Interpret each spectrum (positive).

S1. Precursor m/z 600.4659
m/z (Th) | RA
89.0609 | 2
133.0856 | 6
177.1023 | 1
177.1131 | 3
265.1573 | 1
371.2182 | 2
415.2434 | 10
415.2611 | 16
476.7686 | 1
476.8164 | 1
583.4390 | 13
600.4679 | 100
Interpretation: Composition C30H66NO10+; not identified further. RT 7 s.

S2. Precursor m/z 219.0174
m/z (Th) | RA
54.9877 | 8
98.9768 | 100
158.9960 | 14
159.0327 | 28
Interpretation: Reads as metal adduct ion. Confidence 0.66. RT 9 s.

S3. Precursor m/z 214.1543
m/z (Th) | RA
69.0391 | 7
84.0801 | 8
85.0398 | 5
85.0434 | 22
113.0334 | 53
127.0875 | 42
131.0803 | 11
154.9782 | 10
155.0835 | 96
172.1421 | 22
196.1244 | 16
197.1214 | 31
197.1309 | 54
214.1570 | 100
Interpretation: By mass alone: 127.0875 C6H11N2O+, 85.0398 C3H5N2O+, 84.0801 C5H10N+. Formula: undetermined. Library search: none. RT 13 s.

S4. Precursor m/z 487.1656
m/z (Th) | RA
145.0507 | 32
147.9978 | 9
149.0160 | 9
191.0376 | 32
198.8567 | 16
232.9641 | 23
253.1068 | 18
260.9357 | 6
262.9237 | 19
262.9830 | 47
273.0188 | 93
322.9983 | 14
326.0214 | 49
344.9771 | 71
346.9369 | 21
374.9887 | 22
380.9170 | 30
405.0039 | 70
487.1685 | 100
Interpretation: Best ion formula, uncertain: C18H31O15+. This ion alone may not settle the call. RT 22 s.

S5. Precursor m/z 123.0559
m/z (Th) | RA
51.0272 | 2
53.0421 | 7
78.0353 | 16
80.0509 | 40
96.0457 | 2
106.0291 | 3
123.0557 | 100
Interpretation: Best ion formula, uncertain: C6H7N2O+. This scan alone may not settle the call. RT 23 s.

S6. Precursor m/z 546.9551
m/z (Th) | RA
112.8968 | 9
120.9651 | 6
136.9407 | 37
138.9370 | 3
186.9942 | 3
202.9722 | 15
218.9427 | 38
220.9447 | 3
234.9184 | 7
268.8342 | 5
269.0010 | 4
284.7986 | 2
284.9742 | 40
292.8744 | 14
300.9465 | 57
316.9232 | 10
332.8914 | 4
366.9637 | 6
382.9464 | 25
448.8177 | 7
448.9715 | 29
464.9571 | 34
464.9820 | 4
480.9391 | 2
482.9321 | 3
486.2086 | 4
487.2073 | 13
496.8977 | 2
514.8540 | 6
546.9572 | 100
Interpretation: Reads as inorganic or metal-containing ion. Confidence 0.80. RT 24 s.

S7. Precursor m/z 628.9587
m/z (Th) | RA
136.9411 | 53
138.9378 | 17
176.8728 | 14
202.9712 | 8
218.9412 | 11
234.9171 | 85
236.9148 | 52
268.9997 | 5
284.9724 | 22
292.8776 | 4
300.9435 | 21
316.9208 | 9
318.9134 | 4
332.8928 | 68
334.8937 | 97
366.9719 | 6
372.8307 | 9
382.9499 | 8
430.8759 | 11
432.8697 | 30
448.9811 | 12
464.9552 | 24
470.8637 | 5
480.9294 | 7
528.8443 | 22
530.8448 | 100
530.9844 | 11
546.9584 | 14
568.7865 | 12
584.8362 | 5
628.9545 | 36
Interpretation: Reads as inorganic or metal-containing ion. Confidence 0.80. RT 25 s.

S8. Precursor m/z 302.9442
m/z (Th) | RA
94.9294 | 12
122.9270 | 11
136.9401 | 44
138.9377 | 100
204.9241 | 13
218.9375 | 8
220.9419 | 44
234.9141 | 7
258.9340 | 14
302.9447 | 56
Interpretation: Reads as inorganic or metal-containing ion. Confidence 0.80. RT 26 s.

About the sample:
Study design: Mice fed a 5% ethanol diet for 10 days were injected with adenovirus expressing shRNA against Bmal1 or a control shRNA (Lacz) to test how Bmal1 knockdown affects liver metabolism. Liver tissue from each group was pooled. Pooled plasma, lipid standards and pooled experiment samples served as QC and standards.
This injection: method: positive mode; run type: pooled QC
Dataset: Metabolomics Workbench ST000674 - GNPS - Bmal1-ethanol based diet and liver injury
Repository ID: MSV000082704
